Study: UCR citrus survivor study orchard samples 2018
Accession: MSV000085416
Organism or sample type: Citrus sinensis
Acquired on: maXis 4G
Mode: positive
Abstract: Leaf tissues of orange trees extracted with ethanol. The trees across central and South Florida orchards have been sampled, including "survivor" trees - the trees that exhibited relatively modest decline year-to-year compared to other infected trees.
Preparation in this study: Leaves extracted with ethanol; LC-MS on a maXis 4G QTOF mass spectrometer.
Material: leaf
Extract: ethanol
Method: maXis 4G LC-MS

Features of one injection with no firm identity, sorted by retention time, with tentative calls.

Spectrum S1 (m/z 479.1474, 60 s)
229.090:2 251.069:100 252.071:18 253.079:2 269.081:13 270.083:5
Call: Ion formula C28H24NaO6+; adduct and structure open. This scan alone may not settle the call.
Fragment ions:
251.069 C14H12NaO3+
269.081 C16H13O4+

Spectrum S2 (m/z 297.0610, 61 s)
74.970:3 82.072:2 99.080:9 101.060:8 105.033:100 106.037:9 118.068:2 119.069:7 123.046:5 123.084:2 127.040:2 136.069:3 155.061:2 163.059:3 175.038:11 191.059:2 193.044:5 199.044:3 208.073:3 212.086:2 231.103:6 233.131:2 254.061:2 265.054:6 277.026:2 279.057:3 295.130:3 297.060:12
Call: Ion C13H13O8+, likely [M+H]+ of C13H12O8; structure open. This scan alone may not settle the call.
Fragment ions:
101.060 C5H9O2+ (C8H4O6 lost)
105.033 C7H5O+ (C6H8O7 lost)
297.060 C13H13O8+ (precursor)

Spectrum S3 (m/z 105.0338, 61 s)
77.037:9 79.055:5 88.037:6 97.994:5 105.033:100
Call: Ion formula C7H5O+; adduct and structure open. This scan alone may not settle the call.

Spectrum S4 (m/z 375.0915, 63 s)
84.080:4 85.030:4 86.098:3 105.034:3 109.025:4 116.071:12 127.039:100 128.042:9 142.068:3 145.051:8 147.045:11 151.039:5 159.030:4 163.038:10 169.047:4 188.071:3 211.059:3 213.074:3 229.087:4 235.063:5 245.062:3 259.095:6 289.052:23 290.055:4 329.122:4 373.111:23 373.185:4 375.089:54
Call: Best ion formula, uncertain: C13H20NaO11+. This scan alone may not settle the call.
Fragment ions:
109.025 C4H6NaO2+
127.039 C6H7O3+
151.039 C8H7O3+
375.089 C13H20NaO11+ (precursor)

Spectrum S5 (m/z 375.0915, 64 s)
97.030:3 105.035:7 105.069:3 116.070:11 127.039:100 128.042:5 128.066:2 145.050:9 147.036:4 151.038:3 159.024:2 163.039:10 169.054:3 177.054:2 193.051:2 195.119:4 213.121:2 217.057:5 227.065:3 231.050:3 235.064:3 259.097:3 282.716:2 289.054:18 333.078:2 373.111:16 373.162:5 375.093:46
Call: Best ion formula, uncertain: C13H20NaO11+. This scan alone may not settle the call.
Fragment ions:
127.039 C6H7O3+
145.050 C6H9O4+
163.039 C9H7O3+
289.054 C9H14NaO9+ (C4H6O2 lost)
375.093 C13H20NaO11+ (precursor)

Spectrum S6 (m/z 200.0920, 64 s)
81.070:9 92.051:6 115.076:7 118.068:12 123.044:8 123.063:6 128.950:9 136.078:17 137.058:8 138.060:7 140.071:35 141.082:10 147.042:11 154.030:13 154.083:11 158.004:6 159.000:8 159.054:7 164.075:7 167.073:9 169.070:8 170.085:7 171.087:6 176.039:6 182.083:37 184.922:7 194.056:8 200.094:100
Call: Neutral losses: C2H4O2 to 140.071. Fragments with one fitting formula: 140.071 C7H10NO2+, 123.044 C7H7O2+, 81.070 C6H9+.

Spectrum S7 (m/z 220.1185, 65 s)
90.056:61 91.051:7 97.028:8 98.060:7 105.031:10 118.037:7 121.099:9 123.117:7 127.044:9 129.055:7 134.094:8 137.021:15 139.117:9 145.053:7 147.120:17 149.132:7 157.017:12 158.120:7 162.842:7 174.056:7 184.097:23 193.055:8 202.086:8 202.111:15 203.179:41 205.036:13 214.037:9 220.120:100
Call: Neutral losses: 2 H2O to 184.097, C3H9NO2 to 129.055. Fragments with one fitting formula: 129.055 C6H9O3+, 98.060 C5H8NO+, 90.056 C3H8NO2+.

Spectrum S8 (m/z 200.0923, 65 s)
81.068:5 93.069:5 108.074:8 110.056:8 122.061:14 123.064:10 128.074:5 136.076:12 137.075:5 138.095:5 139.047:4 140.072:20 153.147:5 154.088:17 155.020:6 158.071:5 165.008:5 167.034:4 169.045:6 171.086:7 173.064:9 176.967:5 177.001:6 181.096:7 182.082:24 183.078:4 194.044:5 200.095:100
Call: Neutral losses: H2O to 182.082, CH2O2 to 154.088, CH2O2 + H2O to 136.076. Fragments with one fitting formula: 158.071 C9H8N3+, 136.076 C8H10NO+. Commonly read as 136.076 (tyrosine immonium), though other structures fit.

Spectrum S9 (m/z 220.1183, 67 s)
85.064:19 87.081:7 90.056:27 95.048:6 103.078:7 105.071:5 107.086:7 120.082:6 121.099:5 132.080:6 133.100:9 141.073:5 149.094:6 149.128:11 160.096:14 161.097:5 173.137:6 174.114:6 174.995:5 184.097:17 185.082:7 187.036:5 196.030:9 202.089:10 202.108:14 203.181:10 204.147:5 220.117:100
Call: [M+H]+ of C9H17NO5; best candidate, uncertain: pantothenic acid, CC(C)(CO)C(O)C(=O)NCCC(=O)O.

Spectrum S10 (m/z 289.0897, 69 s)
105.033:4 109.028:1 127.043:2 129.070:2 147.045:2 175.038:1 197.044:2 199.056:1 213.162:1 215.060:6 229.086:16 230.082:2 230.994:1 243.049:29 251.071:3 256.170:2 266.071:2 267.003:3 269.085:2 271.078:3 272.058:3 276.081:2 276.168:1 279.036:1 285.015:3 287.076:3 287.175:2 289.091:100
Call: Best ion formula, uncertain: C10H18NaO8+.

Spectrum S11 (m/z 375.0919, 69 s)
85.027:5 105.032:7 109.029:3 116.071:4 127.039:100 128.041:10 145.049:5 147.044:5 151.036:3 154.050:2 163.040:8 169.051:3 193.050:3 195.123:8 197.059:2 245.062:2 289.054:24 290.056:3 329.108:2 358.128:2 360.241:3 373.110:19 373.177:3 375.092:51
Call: Best ion formula, uncertain: C13H20NaO11+. This scan alone may not settle the call.
Fragment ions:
85.027 C2H6NaO2+
127.039 C6H7O3+
145.049 C6H9O4+
147.044 C9H7O2+
163.040 C9H7O3+
289.054 C9H14NaO9+ (C4H6O2 lost)
375.092 C13H20NaO11+ (precursor)

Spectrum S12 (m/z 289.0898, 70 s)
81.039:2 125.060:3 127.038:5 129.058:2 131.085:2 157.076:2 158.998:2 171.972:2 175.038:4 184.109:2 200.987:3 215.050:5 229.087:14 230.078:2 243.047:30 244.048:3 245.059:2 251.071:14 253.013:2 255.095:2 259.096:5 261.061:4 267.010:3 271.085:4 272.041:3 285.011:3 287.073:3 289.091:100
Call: Neutral losses: C2H6O to 243.047, C6H10O5 to 127.038. Fragments with one fitting formula: 125.060 C7H9O2+.

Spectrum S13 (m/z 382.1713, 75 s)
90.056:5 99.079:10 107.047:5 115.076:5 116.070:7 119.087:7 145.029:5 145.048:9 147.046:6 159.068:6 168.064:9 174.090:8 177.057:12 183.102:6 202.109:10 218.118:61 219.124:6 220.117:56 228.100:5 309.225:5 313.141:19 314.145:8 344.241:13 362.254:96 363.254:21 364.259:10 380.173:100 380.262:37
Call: Ion formula C15H28NO10+; adduct and structure open. This scan alone may not settle the call. Some main peaks are unassigned, so the spectrum may be mixed.

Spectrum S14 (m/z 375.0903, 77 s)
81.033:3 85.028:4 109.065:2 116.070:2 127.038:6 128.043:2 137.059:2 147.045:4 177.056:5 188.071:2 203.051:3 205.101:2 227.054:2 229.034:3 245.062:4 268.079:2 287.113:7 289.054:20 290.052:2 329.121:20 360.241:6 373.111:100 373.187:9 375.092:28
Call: Ion C13H20NaO11+, likely [M+Na]+ of C13H20O11; structure open. Some main peaks are unassigned, so the spectrum may be mixed.

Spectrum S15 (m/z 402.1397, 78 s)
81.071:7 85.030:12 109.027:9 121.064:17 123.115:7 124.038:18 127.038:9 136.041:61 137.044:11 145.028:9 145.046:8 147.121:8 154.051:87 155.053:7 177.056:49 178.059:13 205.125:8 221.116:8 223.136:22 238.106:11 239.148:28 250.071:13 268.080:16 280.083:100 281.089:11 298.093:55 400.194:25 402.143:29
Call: Ion C17H24NO10+, likely [M+H]+ of C17H23NO10; structure open.
Structure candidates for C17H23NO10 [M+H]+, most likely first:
CC(C)(OC1OC(COC(=O)c2cc(N)ccc2O)C(O)C(O)C1O)C(=O)O (in silico): 0.16
CC(CC(=O)O)OC1OC(COC(=O)c2cc(N)ccc2O)C(O)C(O)C1O (in silico): 0.03
other: 0.81
Fragment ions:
81.071 C6H9+
121.064 C8H9O+
127.038 C6H7O3+
145.028 C9H5O2+
154.051 C7H8NO3+
177.056 C10H9O3+
250.071 C12H12NO5+ (C5H12O5 lost)
280.083 C13H14NO6+ (C4H10O4 lost)
298.093 C13H16NO7+ (C4H8O3 lost)
402.143 C17H24NO10+ (precursor)

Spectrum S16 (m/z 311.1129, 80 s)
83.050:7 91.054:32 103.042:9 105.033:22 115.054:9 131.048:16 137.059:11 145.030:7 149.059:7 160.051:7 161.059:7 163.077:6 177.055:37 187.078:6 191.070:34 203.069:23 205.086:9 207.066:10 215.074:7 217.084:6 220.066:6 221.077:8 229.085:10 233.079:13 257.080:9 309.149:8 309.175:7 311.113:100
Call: Ion formula C15H19O7+; adduct and structure open. This scan alone may not settle the call.

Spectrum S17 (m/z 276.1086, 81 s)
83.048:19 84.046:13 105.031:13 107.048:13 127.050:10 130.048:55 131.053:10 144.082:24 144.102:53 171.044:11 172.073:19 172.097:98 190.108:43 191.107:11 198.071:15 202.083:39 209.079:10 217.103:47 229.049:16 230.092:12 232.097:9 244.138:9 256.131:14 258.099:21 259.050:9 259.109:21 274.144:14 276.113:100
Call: Ion formula C11H18NO7+; adduct and structure open. This scan alone may not settle the call.

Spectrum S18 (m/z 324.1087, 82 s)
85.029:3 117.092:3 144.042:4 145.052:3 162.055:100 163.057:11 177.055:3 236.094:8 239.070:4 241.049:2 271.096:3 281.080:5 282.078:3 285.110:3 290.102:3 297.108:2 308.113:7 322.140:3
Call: Ion C15H18NO7+, likely [M+H]+ of C15H17NO7; structure open.
Fragment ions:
162.055 C9H8NO2+ (C6H10O5 lost)

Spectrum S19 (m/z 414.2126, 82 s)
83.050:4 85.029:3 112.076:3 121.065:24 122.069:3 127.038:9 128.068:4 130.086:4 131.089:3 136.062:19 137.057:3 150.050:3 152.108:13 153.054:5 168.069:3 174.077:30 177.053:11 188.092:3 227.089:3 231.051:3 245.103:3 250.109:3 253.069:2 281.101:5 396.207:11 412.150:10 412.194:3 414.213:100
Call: Fragments with one fitting formula: 136.062 C5H6N5+, 130.086 C6H12NO2+, 121.065 C8H9O+, 112.076 C6H10NO+, 85.029 C4H5O2+, 83.050 C5H7O+. Commonly read as 136.062 (protonated adenine), though other structures fit.
